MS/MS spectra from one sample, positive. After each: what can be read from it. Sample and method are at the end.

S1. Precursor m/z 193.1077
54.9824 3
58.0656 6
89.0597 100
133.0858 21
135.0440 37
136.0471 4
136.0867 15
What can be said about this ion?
Precursor loses C2H4O2 to 133.0858. Observed at 618 s.

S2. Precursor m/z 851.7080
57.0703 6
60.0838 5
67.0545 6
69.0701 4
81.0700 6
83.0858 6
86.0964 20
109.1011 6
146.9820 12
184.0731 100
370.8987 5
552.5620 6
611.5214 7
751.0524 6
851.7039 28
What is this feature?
Unassigned. Observed at 630 s.

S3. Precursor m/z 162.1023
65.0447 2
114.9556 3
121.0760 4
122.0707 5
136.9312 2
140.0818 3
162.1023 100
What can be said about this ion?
Ion formula probably C9H12N3+. Observed at 619 s.

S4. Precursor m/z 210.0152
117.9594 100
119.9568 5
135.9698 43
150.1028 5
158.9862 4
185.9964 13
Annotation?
Likely inorganic or metal-containing ion. Estimated probability 0.80. Observed at 599 s.

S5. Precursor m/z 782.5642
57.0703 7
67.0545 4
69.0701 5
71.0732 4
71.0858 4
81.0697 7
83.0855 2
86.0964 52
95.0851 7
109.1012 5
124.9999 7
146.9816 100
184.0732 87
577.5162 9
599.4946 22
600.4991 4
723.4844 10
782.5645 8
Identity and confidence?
C42H82NNaO8P+; most likely C42H82NO8P as [M+Na]+. No structure assigned. Likely class: Glycerophospholipids. Estimated probability 0.74. Observed at 615 s.
Fragment ions: 782.5645 C42H82NNaO8P+ (precursor); 146.9816 C2H5NaO4P+; 109.1012 C8H13+; 95.0851 C7H11+; 86.0964 C5H12N+; 81.0697 C6H9+; 69.0701 C5H9+; 67.0545 C5H7+; 57.0703 C4H9+

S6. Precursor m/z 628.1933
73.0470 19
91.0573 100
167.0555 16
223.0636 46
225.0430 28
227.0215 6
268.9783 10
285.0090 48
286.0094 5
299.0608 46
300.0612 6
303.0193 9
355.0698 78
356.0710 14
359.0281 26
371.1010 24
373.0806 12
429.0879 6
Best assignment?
Likely siloxane background ion. Estimated probability 0.95. Observed at 610 s.

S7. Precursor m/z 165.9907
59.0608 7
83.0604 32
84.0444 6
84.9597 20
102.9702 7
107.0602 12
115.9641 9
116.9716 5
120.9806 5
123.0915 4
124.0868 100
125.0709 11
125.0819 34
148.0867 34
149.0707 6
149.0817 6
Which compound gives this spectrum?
Unassigned. Observed at 572 s.

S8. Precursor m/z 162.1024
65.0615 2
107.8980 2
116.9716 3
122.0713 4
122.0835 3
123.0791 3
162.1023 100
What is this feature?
C9H12N3+; most likely C9H11N3 as [M+H]+. No structure assigned. Estimated probability 0.75. Observed at 588 s.
Fragment ions: 162.1023 C9H12N3+ (precursor); 123.0791 C6H9N3+•; 122.0835 C7H10N2+•; 122.0713 C6H8N3+

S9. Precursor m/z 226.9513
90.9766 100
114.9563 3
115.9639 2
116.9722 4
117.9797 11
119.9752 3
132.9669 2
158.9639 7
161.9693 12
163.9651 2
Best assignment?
Likely inorganic or metal-containing ion. Estimated probability 0.80. Observed at 702 s.

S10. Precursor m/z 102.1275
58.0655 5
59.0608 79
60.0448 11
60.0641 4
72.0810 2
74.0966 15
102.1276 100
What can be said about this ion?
C6H16N+; most likely C6H15N as [M+H]+. No structure assigned. Observed at 584 s.

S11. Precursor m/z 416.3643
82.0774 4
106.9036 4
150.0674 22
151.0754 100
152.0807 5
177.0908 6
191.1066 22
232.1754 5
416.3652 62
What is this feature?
Ranked ion formulas (unconfirmed): C24H51NO2P+ (79% of fragment height). Observed at 664 s.

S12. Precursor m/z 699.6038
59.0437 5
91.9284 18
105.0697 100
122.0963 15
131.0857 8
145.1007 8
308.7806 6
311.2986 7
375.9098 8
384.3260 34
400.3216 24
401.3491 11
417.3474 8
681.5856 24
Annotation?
Ion formula probably C44H79N2O4+. Estimated probability 0.64. Observed at 618 s.
Fragment ions: 417.3474 C26H45N2O2+; 400.3216 C26H42NO2+; 384.3260 C26H42NO+; 145.1007 C11H13+; 131.0857 C10H11+; 122.0963 C8H12N+; 105.0697 C8H9+
Structure candidates for C44H78N2O4 [M+H]+, most likely first: CCCCCCC(O)CC=CCCCCCCCC(=O)NCc1cccc(CNC(=O)CCCCCCCCCCC(O)CCCCCC)c1 (in silico) 15%; not listed 85%

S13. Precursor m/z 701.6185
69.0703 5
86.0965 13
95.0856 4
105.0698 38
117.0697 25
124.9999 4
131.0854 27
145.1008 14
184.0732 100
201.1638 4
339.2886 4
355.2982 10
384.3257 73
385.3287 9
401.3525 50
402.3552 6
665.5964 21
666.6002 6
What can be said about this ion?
Precursor loses 2 H2O to 665.5964. Observed at 612 s.

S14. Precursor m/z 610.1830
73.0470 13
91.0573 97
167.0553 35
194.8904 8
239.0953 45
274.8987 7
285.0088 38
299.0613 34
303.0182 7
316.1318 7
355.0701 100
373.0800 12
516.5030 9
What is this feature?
Likely siloxane background ion. Estimated probability 0.95. Observed at 708 s.

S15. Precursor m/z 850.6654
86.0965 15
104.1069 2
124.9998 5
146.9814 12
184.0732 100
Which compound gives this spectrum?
Likely the lipid PC O-42:5 (C50H92NO7P, [M+H]+). Estimated probability 0.89. Observed at 587 s.
Fragment ions: 184.0732 C5H15NO4P+; 124.9998 C2H6O4P+; 86.0965 C5H12N+

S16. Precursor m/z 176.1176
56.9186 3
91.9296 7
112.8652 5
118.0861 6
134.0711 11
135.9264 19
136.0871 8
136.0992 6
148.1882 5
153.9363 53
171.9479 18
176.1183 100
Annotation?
Ion formula probably C10H14N3+. This spectrum alone may not be enough to confirm it. Observed at 578 s.

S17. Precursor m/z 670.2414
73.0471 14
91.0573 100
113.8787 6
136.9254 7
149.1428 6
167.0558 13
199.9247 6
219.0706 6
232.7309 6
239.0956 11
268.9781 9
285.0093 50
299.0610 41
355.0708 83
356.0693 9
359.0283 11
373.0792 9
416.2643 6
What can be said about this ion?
Likely siloxane background ion. Estimated probability 0.95. Observed at 662 s.

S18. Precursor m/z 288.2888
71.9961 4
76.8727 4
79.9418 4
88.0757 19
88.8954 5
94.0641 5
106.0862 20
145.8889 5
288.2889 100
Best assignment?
Composition C17H38NO2+; not identified further. Estimated probability 0.99. Observed at 693 s.
Fragment ions: 288.2889 C17H38NO2+ (precursor); 106.0862 C4H12NO2+; 88.0757 C4H10NO+
Structure candidates for C17H34O2 [M+NH4]+, most likely first: FA 17:0, CCCCCCCCCCCCCCCCC(=O)O 30%; Methyl hexadecanoate, CCCCCCCCCCCCCCCC(=O)OC 16%; not listed 54%

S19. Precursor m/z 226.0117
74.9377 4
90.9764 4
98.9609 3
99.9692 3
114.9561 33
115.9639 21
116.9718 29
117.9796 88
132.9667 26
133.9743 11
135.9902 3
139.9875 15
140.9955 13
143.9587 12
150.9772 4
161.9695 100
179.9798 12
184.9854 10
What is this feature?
Likely inorganic or metal-containing ion. Estimated probability 0.80. Observed at 583 s.

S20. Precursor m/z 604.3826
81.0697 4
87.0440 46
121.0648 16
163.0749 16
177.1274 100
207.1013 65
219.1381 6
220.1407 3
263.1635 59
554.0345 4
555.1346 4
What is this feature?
Likely Cc1cc(CCC(=O)OCCOCCOCCOC(=O)CCc2cc(C)c(O)c(C(C)(C)C)c2)cc(C(C)(C)C)c1O (C34H50O8, [M+NH4]+). Likely class: Benzene and substituted derivatives. Estimated probability 0.85. Observed at 576 s.
Fragment ions: 263.1635 C16H23O3+; 219.1381 C14H19O2+; 207.1013 C12H15O3+; 177.1274 C12H17O+; 163.0749 C10H11O2+; 121.0648 C8H9O+; 87.0440 C4H7O2+; 81.0697 C6H9+
Structure candidates for C34H50O8 [M+NH4]+, most likely first: Cc1cc(CCC(=O)OCCOCCOCCOC(=O)CCc2cc(C)c(O)c(C(C)(C)C)c2)cc(C(C)(C)C)c1O 85%; not listed 15%

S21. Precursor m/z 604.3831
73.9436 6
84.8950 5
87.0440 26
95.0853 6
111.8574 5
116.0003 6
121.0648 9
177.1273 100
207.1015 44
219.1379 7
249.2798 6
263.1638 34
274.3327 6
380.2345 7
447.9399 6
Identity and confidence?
Likely Cc1cc(CCC(=O)OCCOCCOCCOC(=O)CCc2cc(C)c(O)c(C(C)(C)C)c2)cc(C(C)(C)C)c1O (C34H50O8, [M+NH4]+). Likely class: Benzene and substituted derivatives. Estimated probability 0.82. Observed at 608 s.
Fragment ions: 263.1638 C16H23O3+; 219.1379 C14H19O2+; 207.1015 C12H15O3+; 177.1273 C12H17O+; 121.0648 C8H9O+; 95.0853 C7H11+; 87.0440 C4H7O2+
Structure candidates for C34H50O8 [M+NH4]+, most likely first: Cc1cc(CCC(=O)OCCOCCOCCOC(=O)CCc2cc(C)c(O)c(C(C)(C)C)c2)cc(C(C)(C)C)c1O 82%; not listed 18%

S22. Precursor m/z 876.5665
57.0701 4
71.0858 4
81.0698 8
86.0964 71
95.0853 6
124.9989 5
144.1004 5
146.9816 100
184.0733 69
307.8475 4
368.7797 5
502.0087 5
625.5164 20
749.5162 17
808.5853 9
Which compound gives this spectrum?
No annotation. Observed at 592 s.

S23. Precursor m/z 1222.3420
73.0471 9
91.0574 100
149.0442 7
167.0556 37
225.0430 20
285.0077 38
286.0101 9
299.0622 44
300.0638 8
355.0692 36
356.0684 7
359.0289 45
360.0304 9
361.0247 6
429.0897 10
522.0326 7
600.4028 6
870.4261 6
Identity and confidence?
Likely siloxane background ion. Estimated probability 0.95. Observed at 677 s.

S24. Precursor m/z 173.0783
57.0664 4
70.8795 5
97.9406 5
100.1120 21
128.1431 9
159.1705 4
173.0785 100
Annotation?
Unassigned. Observed at 632 s.

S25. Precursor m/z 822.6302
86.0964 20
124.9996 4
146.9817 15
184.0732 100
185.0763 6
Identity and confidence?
Likely the lipid PC O-40:5 (C48H88NO7P, [M+H]+). Estimated probability 0.89. Observed at 572 s.
Fragment ions: 184.0732 C5H15NO4P+; 124.9996 C2H6O4P+; 86.0964 C5H12N+

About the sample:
Source: Homo sapiens
Mass spectrometer: Q Exactive
Study design: NIST SRM 1950 human serum was extracted and serially diluted to benchmark feature-based molecular networking. Dilution factors were run in triplicate with control samples, blanks, QCs and washes.
Method: C18 Polar column, Q Exactive, LC-MS/MS
Extract: 80% ethanol
Dose: dilution factor 0.125
Material: serum (NIST SRM 1950)
Study: NIST 1950 Serum SRM serial dilution analyzed with Feature Based Molecular Networking
Keywords: Benchmark
